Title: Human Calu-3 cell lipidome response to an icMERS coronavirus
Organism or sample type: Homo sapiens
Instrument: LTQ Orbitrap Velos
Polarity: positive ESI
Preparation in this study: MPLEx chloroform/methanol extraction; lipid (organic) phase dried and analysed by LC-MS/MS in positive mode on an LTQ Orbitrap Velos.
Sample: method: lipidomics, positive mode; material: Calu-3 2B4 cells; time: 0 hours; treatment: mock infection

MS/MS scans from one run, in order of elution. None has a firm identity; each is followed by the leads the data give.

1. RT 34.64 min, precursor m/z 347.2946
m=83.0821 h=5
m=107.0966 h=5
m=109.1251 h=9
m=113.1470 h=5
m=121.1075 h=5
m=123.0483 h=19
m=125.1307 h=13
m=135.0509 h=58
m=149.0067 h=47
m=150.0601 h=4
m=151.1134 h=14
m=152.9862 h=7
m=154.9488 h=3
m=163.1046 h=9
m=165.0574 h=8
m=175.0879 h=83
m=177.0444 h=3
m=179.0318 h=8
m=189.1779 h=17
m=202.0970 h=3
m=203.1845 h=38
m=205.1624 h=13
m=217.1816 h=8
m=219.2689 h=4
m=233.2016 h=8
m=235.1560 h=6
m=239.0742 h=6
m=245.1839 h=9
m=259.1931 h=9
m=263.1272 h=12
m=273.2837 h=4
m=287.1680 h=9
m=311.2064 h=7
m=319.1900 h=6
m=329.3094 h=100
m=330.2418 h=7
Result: The ion is C23H39O2+. A better scan would help confirm this. Much of the strong signal is not assigned to this ion.

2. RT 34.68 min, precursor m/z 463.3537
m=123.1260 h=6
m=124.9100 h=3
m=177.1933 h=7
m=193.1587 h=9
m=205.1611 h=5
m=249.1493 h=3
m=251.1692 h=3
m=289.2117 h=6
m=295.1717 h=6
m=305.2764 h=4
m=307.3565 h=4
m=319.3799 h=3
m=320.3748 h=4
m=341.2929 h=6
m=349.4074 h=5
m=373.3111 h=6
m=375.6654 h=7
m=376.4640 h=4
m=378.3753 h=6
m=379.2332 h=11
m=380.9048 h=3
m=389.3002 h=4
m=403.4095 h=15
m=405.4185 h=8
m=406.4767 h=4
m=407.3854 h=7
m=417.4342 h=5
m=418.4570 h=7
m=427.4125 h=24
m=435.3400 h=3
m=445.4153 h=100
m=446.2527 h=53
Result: Tentative composition C27H47N2O4+. A better scan would help confirm this. Much of the strong signal is not assigned to this ion.

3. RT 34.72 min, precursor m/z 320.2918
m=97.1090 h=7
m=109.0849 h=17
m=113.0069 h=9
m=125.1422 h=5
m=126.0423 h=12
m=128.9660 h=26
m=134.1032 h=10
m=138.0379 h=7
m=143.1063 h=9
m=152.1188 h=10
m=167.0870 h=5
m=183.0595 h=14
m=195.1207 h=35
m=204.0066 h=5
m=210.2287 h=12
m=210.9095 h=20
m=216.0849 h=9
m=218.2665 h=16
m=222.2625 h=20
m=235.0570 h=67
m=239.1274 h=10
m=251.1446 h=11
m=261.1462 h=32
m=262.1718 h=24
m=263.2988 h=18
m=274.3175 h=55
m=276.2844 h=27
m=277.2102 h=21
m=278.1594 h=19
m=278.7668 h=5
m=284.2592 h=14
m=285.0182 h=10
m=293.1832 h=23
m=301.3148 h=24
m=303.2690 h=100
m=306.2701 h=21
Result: The ion is C19H39NNaO+. Another ion of the same compound would help confirm this. Much of the strong signal is not assigned to this ion.

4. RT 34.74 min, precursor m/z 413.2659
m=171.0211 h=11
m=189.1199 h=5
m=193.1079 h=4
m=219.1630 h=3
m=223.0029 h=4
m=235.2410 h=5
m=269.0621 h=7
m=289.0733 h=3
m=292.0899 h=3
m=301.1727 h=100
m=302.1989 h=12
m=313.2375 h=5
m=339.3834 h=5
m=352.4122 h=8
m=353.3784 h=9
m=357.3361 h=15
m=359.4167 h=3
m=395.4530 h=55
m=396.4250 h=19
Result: Tentative composition C24H38NaO4+.

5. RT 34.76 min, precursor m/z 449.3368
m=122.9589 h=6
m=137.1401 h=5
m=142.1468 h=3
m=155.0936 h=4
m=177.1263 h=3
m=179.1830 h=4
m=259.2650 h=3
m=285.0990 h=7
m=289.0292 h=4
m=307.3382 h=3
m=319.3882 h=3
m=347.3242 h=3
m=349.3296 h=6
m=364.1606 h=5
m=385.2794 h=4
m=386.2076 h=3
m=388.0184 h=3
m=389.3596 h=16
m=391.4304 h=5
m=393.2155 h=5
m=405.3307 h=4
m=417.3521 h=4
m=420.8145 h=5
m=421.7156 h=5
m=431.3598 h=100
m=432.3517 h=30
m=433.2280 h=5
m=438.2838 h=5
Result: Tentative composition C26H45N2O4+. A better scan would help confirm this. Much of the strong signal is not assigned to this ion.

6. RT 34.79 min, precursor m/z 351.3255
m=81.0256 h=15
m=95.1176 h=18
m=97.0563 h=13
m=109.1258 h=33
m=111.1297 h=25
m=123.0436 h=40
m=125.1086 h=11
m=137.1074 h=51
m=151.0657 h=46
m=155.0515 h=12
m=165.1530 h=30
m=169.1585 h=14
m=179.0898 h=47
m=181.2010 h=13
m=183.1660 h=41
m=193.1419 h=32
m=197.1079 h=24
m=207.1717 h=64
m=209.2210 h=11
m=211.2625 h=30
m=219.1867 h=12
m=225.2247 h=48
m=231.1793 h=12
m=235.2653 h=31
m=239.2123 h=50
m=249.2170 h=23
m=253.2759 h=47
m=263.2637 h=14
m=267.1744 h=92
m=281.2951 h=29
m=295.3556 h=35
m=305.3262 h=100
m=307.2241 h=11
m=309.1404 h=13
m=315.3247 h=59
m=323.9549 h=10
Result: The ion is C23H43O2+. A better scan would help confirm this. Much of the strong signal is not assigned to this ion.

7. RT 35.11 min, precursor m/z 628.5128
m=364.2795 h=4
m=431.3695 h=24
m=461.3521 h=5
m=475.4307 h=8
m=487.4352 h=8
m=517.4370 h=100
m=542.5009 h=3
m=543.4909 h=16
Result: Reads as inorganic or metal-containing ion. A better scan would help confirm this.

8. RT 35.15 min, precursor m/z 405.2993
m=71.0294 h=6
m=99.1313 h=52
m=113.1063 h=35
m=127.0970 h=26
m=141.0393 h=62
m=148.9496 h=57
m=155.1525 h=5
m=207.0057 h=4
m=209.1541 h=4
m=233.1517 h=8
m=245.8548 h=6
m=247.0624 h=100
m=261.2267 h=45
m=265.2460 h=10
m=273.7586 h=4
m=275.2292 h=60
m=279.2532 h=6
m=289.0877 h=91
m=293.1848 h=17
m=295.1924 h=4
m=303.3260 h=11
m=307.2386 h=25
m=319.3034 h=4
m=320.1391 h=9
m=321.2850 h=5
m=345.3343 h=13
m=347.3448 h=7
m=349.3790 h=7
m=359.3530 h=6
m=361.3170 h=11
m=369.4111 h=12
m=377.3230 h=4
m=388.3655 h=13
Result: Tentative composition C25H41O4+. A better scan would help confirm this. Much of the strong signal is not assigned to this ion.

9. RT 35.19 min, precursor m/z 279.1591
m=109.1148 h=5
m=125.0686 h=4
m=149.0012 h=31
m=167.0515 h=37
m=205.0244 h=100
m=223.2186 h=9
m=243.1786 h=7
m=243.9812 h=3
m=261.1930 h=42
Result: The ion is C16H23O4+. A better scan would help confirm this. Much of the strong signal is not assigned to this ion.

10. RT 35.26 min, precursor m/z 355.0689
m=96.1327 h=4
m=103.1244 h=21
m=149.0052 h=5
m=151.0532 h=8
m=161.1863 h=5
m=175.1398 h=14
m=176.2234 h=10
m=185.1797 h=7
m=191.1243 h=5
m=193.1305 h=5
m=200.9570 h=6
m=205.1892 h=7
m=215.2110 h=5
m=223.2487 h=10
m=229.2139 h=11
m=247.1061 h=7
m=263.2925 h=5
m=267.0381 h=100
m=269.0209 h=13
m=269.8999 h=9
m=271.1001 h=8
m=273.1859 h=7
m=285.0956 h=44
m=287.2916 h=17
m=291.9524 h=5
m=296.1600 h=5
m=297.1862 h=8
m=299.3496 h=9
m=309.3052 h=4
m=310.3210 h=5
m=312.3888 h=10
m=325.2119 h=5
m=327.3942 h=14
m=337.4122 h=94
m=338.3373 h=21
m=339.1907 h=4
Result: Reads as siloxane background ion. A better scan would help confirm this.

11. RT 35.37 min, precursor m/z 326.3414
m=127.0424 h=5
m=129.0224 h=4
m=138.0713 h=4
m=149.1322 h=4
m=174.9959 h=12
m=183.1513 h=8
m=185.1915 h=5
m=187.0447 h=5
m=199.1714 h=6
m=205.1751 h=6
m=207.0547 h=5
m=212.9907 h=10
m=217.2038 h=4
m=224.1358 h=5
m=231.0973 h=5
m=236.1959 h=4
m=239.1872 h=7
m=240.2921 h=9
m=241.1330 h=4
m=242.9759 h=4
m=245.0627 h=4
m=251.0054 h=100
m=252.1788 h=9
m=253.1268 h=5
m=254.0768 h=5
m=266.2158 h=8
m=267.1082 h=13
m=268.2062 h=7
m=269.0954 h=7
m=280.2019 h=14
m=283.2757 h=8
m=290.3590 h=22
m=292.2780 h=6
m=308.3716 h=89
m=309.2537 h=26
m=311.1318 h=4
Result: Tentative composition C21H44NO+. A better scan would help confirm this. Much of the strong signal is not assigned to this ion.

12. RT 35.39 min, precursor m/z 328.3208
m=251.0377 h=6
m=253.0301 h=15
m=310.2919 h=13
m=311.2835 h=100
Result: The ion is C20H42NO2+.

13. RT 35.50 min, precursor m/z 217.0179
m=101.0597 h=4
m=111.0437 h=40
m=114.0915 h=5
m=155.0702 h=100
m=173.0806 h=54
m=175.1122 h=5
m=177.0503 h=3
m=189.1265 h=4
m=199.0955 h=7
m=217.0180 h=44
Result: Fragments with one fitting formula: 111.0437 C6H7O2+. Formula: undetermined. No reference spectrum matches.

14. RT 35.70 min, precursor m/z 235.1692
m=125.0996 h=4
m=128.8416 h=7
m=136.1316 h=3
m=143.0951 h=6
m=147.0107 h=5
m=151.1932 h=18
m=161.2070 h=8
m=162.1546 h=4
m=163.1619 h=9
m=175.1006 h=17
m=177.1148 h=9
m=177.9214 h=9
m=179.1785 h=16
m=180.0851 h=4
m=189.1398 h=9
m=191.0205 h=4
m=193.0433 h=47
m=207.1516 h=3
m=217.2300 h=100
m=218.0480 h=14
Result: Tentative composition C15H23O2+. A better scan would help confirm this. Much of the strong signal is not assigned to this ion.

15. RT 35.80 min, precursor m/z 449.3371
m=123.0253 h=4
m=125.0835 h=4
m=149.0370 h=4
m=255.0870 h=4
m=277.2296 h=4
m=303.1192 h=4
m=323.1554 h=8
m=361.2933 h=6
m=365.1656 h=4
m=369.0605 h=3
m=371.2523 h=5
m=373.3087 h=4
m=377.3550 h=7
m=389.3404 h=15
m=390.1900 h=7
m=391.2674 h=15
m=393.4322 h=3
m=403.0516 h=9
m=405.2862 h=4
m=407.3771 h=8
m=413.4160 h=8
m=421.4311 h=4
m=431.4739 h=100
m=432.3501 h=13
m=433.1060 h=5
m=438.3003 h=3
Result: Tentative composition C26H45N2O4+. A better scan would help confirm this. Much of the strong signal is not assigned to this ion.

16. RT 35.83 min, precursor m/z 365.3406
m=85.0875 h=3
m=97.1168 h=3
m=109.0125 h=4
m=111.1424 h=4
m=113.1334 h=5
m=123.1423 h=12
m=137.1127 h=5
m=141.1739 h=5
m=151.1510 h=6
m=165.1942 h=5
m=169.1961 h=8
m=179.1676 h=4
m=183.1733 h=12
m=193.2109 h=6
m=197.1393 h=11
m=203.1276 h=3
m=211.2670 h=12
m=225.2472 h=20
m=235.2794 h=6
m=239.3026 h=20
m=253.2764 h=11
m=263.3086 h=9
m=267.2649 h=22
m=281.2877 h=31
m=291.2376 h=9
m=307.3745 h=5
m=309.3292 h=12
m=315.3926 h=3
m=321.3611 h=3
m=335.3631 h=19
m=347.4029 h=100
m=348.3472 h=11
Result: The ion is C24H45O2+. A better scan would help confirm this. Much of the strong signal is not assigned to this ion.
